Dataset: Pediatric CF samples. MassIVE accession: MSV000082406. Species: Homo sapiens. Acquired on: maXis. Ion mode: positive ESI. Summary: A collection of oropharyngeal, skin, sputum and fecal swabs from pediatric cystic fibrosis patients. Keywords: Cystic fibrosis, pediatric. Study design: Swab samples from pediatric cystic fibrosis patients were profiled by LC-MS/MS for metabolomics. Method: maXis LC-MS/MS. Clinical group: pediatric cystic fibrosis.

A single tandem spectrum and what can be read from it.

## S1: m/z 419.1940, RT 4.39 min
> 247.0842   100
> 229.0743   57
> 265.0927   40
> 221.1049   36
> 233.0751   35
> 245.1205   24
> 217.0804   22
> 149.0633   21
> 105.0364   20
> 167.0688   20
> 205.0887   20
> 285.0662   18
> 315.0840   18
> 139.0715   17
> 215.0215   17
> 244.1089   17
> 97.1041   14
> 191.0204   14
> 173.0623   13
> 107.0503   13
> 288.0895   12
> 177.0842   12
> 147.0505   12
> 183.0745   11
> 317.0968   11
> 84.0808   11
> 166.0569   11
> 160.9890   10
Small ions: 84.0808 C5H10N+. Tentative formulas, best first: C17H31N4O6S+ (85% of fragment height).
